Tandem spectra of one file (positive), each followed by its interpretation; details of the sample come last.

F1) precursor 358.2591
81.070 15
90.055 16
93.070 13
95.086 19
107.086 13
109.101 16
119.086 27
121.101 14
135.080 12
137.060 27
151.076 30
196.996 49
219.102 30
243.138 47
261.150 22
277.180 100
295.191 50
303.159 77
Ion formula probably C19H36NO5+. Elutes at 8.7 min.
Annotated peaks: 295.191 = C17H27O4+; 277.180 = C17H25O3+; 151.076 = C9H11O2+; 137.060 = C8H9O2+; 135.080 = C9H11O+; 121.101 = C9H13+; 119.086 = C9H11+; 109.101 = C8H13+; 107.086 = C8H11+; 95.086 = C7H11+; 93.070 = C7H9+; 90.055 = C3H8NO2+; 81.070 = C6H9+

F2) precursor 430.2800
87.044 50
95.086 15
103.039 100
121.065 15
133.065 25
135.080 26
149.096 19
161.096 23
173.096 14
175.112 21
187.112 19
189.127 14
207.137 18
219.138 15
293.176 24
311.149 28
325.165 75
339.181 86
Ion formula probably C22H40NO7+. Elutes at 8.8 min.
Annotated peaks: 219.138 = C14H19O2+; 189.127 = C13H17O+; 187.112 = C13H15O+; 175.112 = C12H15O+; 173.096 = C12H13O+; 161.096 = C11H13O+; 149.096 = C10H13O+; 135.080 = C9H11O+; 133.065 = C9H9O+; 121.065 = C8H9O+; 103.039 = C4H7O3+; 95.086 = C7H11+; 87.044 = C4H7O2+

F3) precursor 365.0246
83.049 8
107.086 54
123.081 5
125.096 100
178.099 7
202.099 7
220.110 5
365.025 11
Fragments with one fitting formula: 125.096 C8H13O+, 107.086 C8H11+, 83.049 C5H7O+. Candidate ion formulas, none certain: C14H14BrN4O3+ (score 0.39, explains 92%); C17H14ClO5S+ (score 0.14, explains 88%). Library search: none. Elutes at 8.5 min.

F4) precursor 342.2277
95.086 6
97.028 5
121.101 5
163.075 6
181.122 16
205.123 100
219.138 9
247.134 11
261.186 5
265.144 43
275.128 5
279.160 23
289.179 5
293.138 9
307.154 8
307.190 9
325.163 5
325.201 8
Ion C18H32NO5+, likely [M+NH4]+ of C18H28O5; structure open. Much of the strong signal is not assigned to this ion. Elutes at 8.4 min.

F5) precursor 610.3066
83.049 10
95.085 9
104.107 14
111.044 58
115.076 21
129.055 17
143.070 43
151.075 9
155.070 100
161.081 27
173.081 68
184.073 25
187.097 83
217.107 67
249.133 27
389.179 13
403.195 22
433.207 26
Ion C27H48NO14+, likely [M+NH4]+ of C27H44O14; structure open. Elutes at 8.4 min.
Annotated peaks: 433.207 = C20H33O10+; 249.133 = C11H21O6+; 217.107 = C10H17O5+; 187.097 = C9H15O4+; 184.073 = C9H12O4+•; 173.081 = C8H13O4+; 161.081 = C7H13O4+; 155.070 = C8H11O3+; 151.075 = C9H11O2+; 143.070 = C7H11O3+; 129.055 = C6H9O3+; 115.076 = C6H11O2+; 111.044 = C6H7O2+; 95.085 = C7H11+; 83.049 = C5H7O+

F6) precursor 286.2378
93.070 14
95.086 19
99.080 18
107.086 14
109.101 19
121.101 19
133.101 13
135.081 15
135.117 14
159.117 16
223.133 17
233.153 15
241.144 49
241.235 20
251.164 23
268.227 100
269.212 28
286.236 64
Mass differences fit NH3 to 269.212, H2O to 268.227. Fragments with one fitting formula: 109.101 C8H13+, 99.080 C6H11O+, 95.086 C7H11+. Formula: undetermined. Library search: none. Elutes at 8.3 min.

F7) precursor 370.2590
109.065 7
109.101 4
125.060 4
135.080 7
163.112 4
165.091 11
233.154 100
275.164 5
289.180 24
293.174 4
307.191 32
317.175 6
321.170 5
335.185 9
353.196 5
Ion C20H36NO5+, likely [M+NH4]+ of C20H32O5; structure open. Much of the strong signal is not assigned to this ion. Elutes at 8.5 min.

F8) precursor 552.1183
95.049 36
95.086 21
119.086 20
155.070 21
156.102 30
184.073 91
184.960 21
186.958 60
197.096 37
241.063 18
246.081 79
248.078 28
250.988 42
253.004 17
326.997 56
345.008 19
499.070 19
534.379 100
Fragments with one fitting formula: 156.102 C8H14NO2+, 155.070 C8H11O3+, 119.086 C9H11+, 95.086 C7H11+, 95.049 C6H7O+. Formula: undetermined. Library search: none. Elutes at 8.6 min.

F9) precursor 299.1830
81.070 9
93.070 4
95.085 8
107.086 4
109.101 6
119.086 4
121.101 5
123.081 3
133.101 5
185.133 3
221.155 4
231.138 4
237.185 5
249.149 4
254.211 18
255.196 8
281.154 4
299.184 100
Ion C14H28NaO5+, likely [M+Na]+ of C14H28O5; structure open. Another ion of the same compound would help confirm this. Elutes at 8.5 min.
Annotated peaks: 299.184 = precursor; 221.155 = C14H21O2+; 133.101 = C10H13+; 123.081 = C8H11O+; 121.101 = C9H13+; 119.086 = C9H11+; 109.101 = C8H13+; 107.086 = C8H11+; 95.085 = C7H11+; 93.070 = C7H9+; 81.070 = C6H9+

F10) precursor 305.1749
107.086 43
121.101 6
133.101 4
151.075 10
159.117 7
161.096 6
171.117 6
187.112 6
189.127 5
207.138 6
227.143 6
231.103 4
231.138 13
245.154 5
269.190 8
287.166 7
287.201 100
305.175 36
Composition C18H25O4+; not identified further. Elutes at 8.8 min.

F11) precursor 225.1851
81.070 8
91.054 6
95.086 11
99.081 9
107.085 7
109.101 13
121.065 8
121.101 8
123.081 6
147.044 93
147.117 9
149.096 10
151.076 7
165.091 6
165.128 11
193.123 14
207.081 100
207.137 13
Ion formula probably C14H25O2+. Much of the strong signal is not assigned to this ion. Elutes at 8.3 min.

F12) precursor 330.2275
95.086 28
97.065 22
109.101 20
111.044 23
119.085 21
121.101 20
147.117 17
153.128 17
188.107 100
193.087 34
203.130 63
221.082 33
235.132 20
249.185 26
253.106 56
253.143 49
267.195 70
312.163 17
Ion formula probably C17H32NO5+. Elutes at 8.6 min.
Annotated peaks: 267.195 = C16H27O3+; 253.143 = C14H21O4+; 249.185 = C16H25O2+; 235.132 = C14H19O3+; 153.128 = C10H17O+; 147.117 = C11H15+; 121.101 = C9H13+; 119.085 = C9H11+; 111.044 = C6H7O2+; 109.101 = C8H13+; 97.065 = C6H9O+; 95.086 = C7H11+

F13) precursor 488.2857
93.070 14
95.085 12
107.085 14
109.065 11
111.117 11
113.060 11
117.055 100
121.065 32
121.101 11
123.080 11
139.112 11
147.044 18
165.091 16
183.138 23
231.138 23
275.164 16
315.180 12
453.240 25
Ion formula probably C24H42NO9+. Elutes at 8.7 min.
Annotated peaks: 315.180 = C16H27O6+; 231.138 = C15H19O2+; 183.138 = C11H19O2+; 165.091 = C10H13O2+; 147.044 = C9H7O2+; 139.112 = C9H15O+; 123.080 = C8H11O+; 121.101 = C9H13+; 121.065 = C8H9O+; 117.055 = C5H9O3+; 113.060 = C6H9O2+; 111.117 = C8H15+; 109.065 = C7H9O+; 107.085 = C8H11+; 95.085 = C7H11+; 93.070 = C7H9+

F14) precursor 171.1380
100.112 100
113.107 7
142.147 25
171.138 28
Ion C10H19O2+, likely [M+H]+ of C10H18O2; structure open. Much of the strong signal is not assigned to this ion. Elutes at 8.5 min.

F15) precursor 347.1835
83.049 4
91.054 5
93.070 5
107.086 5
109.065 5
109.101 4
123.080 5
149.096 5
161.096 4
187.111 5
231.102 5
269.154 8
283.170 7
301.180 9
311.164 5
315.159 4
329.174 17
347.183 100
Mass differences fit H2O to 329.174. Fragments with one fitting formula: 149.096 C10H13O+, 123.080 C8H11O+, 109.101 C8H13+, 109.065 C7H9O+, 107.086 C8H11+, 93.070 C7H9+, 91.054 C7H7+, 83.049 C5H7O+. Possible markers: 91.054 (benzyl or tropylium). Formula: undetermined. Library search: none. Elutes at 8.7 min.

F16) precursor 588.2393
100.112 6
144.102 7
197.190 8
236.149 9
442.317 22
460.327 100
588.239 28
Fragments with one fitting formula: 144.102 C7H14NO2+, 100.112 C6H14N+. Formula: undetermined. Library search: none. Elutes at 8.7 min.

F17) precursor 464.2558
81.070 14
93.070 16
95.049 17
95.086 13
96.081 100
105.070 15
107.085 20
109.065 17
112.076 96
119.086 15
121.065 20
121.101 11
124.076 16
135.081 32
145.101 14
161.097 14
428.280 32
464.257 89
Mass differences fit HCl to 428.280. Fragments with one fitting formula: 145.101 C11H13+, 135.081 C9H11O+, 124.076 C7H10NO+, 121.101 C9H13+, 121.065 C8H9O+, 119.086 C9H11+, 112.076 C6H10NO+, 109.065 C7H9O+, 107.085 C8H11+, 105.070 C8H9+, 96.081 C6H10N+, 95.086 C7H11+, 95.049 C6H7O+, 93.070 C7H9+, 81.070 C6H9+. Formula: undetermined. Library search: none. Elutes at 8.4 min.

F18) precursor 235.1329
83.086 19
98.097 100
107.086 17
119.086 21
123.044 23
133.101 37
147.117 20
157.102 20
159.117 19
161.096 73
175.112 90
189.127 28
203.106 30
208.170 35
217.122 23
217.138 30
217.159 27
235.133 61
Composition C14H19O3+; not identified further. Elutes at 8.6 min.
Annotated peaks: 235.133 = precursor; 217.122 = C14H17O2+; 203.106 = C13H15O2+; 189.127 = C13H17O+; 175.112 = C12H15O+; 161.096 = C11H13O+; 159.117 = C12H15+; 157.102 = C12H13+; 147.117 = C11H15+; 133.101 = C10H13+; 123.044 = C7H7O2+; 119.086 = C9H11+; 107.086 = C8H11+; 83.086 = C6H11+

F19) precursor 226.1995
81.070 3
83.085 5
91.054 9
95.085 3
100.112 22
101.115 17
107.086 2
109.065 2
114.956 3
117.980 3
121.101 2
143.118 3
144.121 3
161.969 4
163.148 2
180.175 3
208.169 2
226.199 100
Dicyclohexylurea, O=C(NC1CCCCC1)NC1CCCCC1; C13H24N2O, [M+H]+. No standard was run. The selected precursor is its M+1 isotope peak. Elutes at 8.4 min.

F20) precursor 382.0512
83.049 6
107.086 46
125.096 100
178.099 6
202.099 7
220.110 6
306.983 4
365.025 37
Mass differences fit NH3 to 365.025. Fragments with one fitting formula: 125.096 C8H13O+, 107.086 C8H11+, 83.049 C5H7O+. Candidate ion formulas, none certain: C17H17ClNO5S+ (score 0.09, explains 91%). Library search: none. Elutes at 8.3 min.

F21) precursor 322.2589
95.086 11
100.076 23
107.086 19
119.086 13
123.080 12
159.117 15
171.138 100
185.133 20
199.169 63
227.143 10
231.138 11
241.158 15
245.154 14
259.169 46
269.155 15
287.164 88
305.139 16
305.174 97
Composition C16H36NO5+; not identified further. Much of the strong signal is not assigned to this ion. Elutes at 8.5 min.

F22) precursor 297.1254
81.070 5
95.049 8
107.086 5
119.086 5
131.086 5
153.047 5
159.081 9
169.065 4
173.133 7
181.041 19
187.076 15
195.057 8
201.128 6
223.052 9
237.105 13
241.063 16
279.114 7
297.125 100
Ion formula probably C16H22ClO3+. Elutes at 8.7 min.
Annotated peaks: 297.125 = precursor; 241.063 = C12H14ClO3+; 237.105 = C14H18ClO+; 223.052 = C12H12ClO2+; 201.128 = C14H17O+; 195.057 = C11H12ClO+; 181.041 = C10H10ClO+; 173.133 = C13H17+; 159.081 = C11H11O+; 153.047 = C9H10Cl+; 131.086 = C10H11+; 119.086 = C9H11+; 107.086 = C8H11+; 95.049 = C6H7O+; 81.070 = C6H9+

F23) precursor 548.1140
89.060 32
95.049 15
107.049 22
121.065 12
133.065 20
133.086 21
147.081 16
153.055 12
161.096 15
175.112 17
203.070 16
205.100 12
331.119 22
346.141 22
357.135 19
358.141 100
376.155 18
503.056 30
Mass differences fit C2H7N to 503.056. Fragments with one fitting formula: 153.055 C8H9O3+, 133.086 C6H13O3+, 121.065 C8H9O+, 107.049 C7H7O+, 95.049 C6H7O+, 89.060 C4H9O2+. Possible markers: 133.086 (polyethylene glycol unit), 89.060 (polyethylene glycol unit). Formula: undetermined. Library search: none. Elutes at 8.7 min.

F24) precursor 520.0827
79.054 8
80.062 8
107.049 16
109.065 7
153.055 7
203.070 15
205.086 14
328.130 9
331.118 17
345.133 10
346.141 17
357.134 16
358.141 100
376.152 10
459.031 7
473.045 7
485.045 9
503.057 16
Mass differences fit NH3 to 503.057. Fragments with one fitting formula: 153.055 C8H9O3+, 109.065 C7H9O+, 107.049 C7H7O+, 79.054 C6H7+. Candidate ion formulas, none certain: C25H23KNO7S+ (score 0.09, explains 95%); C24H23ClNO8S+ (score 0.08, explains 95%). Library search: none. Elutes at 8.7 min.

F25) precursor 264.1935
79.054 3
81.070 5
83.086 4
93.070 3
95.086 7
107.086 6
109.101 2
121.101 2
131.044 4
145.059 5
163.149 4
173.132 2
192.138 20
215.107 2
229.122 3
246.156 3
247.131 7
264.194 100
Composition C14H27NNaO2+; not identified further. Another ion of the same compound would help confirm this. Elutes at 8.3 min.

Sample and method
Source given for the study: Ocean Environmental Samples
Acquired on: Q Exactive
Method: Q Exactive LC-MS
Project: 220420 PlumesBlooms EnvMetabOrbi
MassIVE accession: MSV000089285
